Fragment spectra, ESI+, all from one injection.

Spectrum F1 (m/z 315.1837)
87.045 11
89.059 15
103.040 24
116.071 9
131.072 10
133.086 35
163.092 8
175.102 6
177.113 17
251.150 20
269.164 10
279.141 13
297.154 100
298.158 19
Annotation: Likely magnesium adduct ion: MgC15H31O3S+. RT 2.2 min.

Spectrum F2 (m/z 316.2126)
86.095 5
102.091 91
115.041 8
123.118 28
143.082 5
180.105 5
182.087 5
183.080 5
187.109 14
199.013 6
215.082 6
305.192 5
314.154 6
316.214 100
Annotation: C16H30NO5+; most likely C16H29NO5 as [M+H]+. No structure assigned. A better scan would help confirm this. RT 2.4 min.
Peaks:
- 102.091 C5H12NO+
- 123.118 C9H15+
- 316.214 precursor
Ranked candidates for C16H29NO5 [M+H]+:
- COC(=O)CCC(=O)OCCN1C(C)(C)CC(O)CC1(C)C, p=0.09
- CC1(C)CC(OC(=O)CCCC(=O)O)CC(C)(C)N1CCO (in silico), p=0.03
- not listed, p=0.88

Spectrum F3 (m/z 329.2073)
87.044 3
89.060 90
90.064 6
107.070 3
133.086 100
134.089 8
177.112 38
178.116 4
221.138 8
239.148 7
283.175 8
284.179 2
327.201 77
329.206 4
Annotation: Small ions: 133.086 C6H13O3+, 89.060 C4H9O2+. Often a marker: 133.086 (polyethylene glycol unit), 89.060 (polyethylene glycol unit); isomers are possible. No confident formula. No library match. RT 2.4 min.

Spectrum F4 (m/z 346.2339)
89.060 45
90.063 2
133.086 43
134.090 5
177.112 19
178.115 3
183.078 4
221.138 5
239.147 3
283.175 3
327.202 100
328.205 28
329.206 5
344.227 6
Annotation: Small ions: 133.086 C6H13O3+, 89.060 C4H9O2+. Often a marker: 133.086 (polyethylene glycol unit), 89.060 (polyethylene glycol unit); isomers are possible. No confident formula. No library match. RT 2.4 min.

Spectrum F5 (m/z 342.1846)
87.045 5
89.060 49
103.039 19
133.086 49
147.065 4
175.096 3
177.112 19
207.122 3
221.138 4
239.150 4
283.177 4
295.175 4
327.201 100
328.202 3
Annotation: Likely magnesium adduct ion: MgC18H28N3S+. RT 2.4 min.

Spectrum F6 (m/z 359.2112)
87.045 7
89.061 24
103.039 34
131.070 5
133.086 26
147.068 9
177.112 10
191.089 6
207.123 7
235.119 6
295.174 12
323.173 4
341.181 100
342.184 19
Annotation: Likely magnesium adduct ion: MgC17H35O4S+. RT 2.4 min.

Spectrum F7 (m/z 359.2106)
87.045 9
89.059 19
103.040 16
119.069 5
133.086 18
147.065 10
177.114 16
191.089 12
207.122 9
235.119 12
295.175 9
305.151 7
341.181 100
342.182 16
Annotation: Likely magnesium adduct ion: MgC17H35O4S+. RT 2.4 min.

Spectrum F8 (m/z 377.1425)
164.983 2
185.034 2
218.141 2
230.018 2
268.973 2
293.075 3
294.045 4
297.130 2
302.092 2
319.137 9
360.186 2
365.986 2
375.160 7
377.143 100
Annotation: Ion formula probably C14H26NaO10+. A better scan would help confirm this. RT 2.4 min.

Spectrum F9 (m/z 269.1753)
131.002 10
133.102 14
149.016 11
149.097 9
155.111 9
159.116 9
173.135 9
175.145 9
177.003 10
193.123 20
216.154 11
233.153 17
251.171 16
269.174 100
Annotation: Ion formula probably C15H25O4+. RT 2.5 min.

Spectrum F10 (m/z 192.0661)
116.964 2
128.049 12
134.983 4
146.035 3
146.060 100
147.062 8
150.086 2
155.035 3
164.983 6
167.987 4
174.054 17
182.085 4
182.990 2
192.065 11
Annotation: Tentatively (2-oxo-2,3-dihydro-1H-indol-3-yl)acetic acid, O=C(O)CC1C(O)=Nc2ccccc21 (C10H9NO3, [M+H]+). A better scan would help confirm this. RT 2.5 min.
Peaks:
- 128.049 C9H6N+ (loss of CH2O2 + H2O)
- 146.060 C9H8NO+ (loss of CH2O2)
- 174.054 C10H8NO2+ (loss of H2O)
- 192.065 precursor
Ranked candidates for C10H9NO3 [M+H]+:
- (2-oxo-2,3-dihydro-1H-indol-3-yl)acetic acid, O=C(O)CC1C(O)=Nc2ccccc21, p=0.57
- 5-hydroxyindole-3-acetic acid, O=C(O)Cc1c[nH]c2ccc(O)cc12, p=0.04
- not listed, p=0.39

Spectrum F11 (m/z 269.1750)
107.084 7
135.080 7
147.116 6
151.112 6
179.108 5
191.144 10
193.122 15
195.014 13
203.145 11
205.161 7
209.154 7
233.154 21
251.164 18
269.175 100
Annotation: Ion formula C15H25O4+; adduct and structure open. RT 2.5 min.

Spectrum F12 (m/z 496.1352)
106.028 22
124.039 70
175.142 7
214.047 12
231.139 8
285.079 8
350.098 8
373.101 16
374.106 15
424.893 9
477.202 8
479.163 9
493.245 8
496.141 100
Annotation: Small ions: 124.039 C6H6NO2+. No confident formula. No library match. RT 2.5 min.

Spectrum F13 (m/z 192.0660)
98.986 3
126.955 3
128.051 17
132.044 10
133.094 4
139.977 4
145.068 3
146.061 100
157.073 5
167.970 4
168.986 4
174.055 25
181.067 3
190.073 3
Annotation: Ion formula C10H10NO3+; adduct and structure open. A better scan would help confirm this. RT 2.5 min.

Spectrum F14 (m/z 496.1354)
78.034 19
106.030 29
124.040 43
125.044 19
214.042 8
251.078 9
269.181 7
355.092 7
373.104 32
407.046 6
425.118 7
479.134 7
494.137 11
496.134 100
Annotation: Ion formula probably C24H22N3O9+. RT 2.5 min.
Peaks:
- 78.034 C5H4N+
- 106.030 C6H4NO+
- 124.040 C6H6NO2+
- 251.078 C12H13NO5+•
- 355.092 C18H15N2O6+
- 373.104 C18H17N2O7+
- 496.134 precursor
Ranked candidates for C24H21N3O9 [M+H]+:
- O=C(OC1C(O)C(O)C(O)C(OC(=O)c2cccnc2)C1OC(=O)c1cccnc1)c1cccnc1, p=0.16
- O=C(OC1C(O)C(O)C(OC(=O)c2cccnc2)C(OC(=O)c2cccnc2)C1O)c1cccnc1, p=0.13
- O=C(OCC1OC(OC(=O)c2cccnc2)C(O)C(OC(=O)c2cccnc2)C1O)c1cccnc1, p=0.08
- O=C(OCC1OC(O)(C(=O)c2cccnc2)C(O)C(OC(=O)c2cccnc2)C1O)c1cccnc1, p=0.04
- not listed, p=0.59

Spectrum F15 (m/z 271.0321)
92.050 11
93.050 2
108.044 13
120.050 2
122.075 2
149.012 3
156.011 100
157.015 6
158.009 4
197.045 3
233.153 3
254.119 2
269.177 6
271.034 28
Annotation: Best structure, with high confidence: sulfamethizole, Cc1nnc(NS(=O)(=O)c2ccc(N)cc2)s1 (C9H10N4O2S2, [M+H]+). Likely class: Benzene and substituted derivatives. A better scan would help confirm this. RT 2.5 min.
Peaks:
- 92.050 C6H6N+ (piece *c1ccc(N)cc1)
- 108.044 C6H6NO+
- 156.011 C6H6NO2S+ (piece *S(=O)(=O)c1ccc(N)cc1)
- 158.009 C6H8NS2+
- 271.034 precursor
Ranked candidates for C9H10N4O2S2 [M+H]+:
- sulfamethizole, Cc1nnc(NS(=O)(=O)c2ccc(N)cc2)s1, p=0.93
- not listed, p=0.07

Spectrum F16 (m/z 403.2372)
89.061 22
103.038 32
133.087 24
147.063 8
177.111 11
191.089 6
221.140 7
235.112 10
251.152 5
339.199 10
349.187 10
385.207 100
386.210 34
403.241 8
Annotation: Likely magnesium adduct ion: MgC14H36N4O6Na+. RT 2.6 min.

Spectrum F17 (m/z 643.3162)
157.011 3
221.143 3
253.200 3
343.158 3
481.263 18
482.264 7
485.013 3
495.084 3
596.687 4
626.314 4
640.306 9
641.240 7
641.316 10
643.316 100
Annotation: Ion formula probably C26H52NaO16+. A better scan would help confirm this. RT 2.6 min.

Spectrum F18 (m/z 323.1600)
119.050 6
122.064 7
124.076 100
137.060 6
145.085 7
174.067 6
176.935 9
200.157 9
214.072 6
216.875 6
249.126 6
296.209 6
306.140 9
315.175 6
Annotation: C16H23N2O5+; most likely C16H22N2O5 as [M+H]+. No structure assigned. RT 2.6 min.
Peaks:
- 124.076 C7H10NO+
- 137.060 C8H9O2+
- 145.085 C7H13O3+

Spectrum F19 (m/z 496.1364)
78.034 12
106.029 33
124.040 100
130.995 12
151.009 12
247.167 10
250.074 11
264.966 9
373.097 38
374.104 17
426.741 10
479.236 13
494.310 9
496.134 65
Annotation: Small ions: 124.040 C6H6NO2+, 78.034 C5H4N+. No confident formula. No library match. RT 2.6 min.

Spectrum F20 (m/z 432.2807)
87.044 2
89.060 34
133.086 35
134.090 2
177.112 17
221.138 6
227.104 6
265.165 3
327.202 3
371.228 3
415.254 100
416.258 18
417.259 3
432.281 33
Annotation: [M+NH4]+ of C18H38O10, probably Nonaethylene glycol, OCCOCCOCCOCCOCCOCCOCCOCCOCCO. RT 2.6 min.
Peaks:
- 89.060 C4H9O2+ (piece *CCOCCO)
- 133.086 C6H13O3+ (piece *CCOCCOCCO)
- 177.112 C8H17O4+ (piece *CCOCCOCCOCCO)
- 221.138 C10H21O5+ (piece *CCOCCOCCOCCOCCO)
- 415.254 C18H39O10+ (loss of NH3)
- 432.281 precursor
Ranked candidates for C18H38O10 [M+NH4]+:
- Nonaethylene glycol, OCCOCCOCCOCCOCCOCCOCCOCCOCCO, p=0.87
- not listed, p=0.13

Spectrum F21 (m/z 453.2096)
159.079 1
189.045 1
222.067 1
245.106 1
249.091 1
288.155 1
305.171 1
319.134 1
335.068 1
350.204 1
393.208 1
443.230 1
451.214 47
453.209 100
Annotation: Ion formula C18H38KO10+; adduct and structure open. Another ion of the same compound would help confirm this. RT 2.6 min.

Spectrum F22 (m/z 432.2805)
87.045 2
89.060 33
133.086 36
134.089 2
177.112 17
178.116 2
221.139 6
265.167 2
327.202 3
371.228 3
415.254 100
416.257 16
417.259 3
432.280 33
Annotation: [M+NH4]+ of C18H38O10, probably Nonaethylene glycol, OCCOCCOCCOCCOCCOCCOCCOCCOCCO. RT 2.7 min.
Peaks:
- 89.060 C4H9O2+ (piece *CCOCCO)
- 133.086 C6H13O3+ (piece *CCOCCOCCO)
- 177.112 C8H17O4+ (piece *CCOCCOCCOCCO)
- 221.139 C10H21O5+ (piece *CCOCCOCCOCCOCCO)
- 415.254 C18H39O10+ (loss of NH3)
- 432.280 precursor
Ranked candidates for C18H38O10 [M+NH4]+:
- Nonaethylene glycol, OCCOCCOCCOCCOCCOCCOCCOCCOCCO, p=0.87
- not listed, p=0.13

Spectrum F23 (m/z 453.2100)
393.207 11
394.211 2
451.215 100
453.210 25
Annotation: Ion formula C18H38KO10+; adduct and structure open. Another ion of the same compound would help confirm this. Some main peaks are unassigned, so the spectrum may be mixed. RT 2.7 min.

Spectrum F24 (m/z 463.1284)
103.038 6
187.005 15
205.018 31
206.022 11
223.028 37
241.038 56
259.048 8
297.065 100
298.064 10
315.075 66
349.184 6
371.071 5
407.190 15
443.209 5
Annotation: Formula candidates: C20H23N4O7S+ 0.56. If right, neutral C20H22N4O7S, [M+H]+. Under C20H23N4O7S+: peaks explained: 298.064 C15H12N3O2S+, 241.038 C7H13O7S+, 205.018 C8H5N4OS+, 187.005 C7H7O4S+, 103.038 C4H7O3+. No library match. RT 2.7 min.

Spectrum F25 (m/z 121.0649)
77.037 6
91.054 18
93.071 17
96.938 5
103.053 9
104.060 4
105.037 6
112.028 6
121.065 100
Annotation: Ion formula C8H9O+; adduct and structure open. A better scan would help confirm this. RT 2.7 min.

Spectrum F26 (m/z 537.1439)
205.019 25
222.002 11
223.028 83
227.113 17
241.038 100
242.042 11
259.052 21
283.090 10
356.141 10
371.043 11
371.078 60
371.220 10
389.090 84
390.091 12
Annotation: Formula candidates: C26H25N4O7S+ 0.09. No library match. RT 2.7 min.

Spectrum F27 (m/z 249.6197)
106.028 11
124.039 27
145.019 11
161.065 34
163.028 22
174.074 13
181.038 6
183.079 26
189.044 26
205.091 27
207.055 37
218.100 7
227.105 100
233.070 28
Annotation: No confident formula. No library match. RT 2.7 min.

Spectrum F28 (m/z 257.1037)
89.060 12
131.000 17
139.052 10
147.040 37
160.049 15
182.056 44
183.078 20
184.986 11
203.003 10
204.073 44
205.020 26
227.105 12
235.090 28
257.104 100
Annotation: Small ions: 89.060 C4H9O2+. Often a marker: 89.060 (polyethylene glycol unit); isomers are possible. No confident formula. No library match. RT 2.8 min.

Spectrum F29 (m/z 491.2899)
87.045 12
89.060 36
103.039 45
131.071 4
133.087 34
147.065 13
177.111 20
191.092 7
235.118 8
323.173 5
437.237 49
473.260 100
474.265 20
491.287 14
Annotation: Small ions: 147.065 C6H11O4+, 103.039 C4H7O3+, 89.060 C4H9O2+. Often a marker: 89.060 (polyethylene glycol unit); isomers are possible. No confident formula. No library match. RT 2.8 min.

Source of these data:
Species: Homo sapiens
Acquired on: maXis impact HD
Study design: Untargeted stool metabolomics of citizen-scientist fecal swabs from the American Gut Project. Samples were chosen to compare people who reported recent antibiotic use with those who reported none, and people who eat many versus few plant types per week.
Material: stool (fecal swab)
Method: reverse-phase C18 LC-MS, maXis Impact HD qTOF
Extract: 90% ethanol-water
Dataset: American Gut Phase 1 - Metabolomics
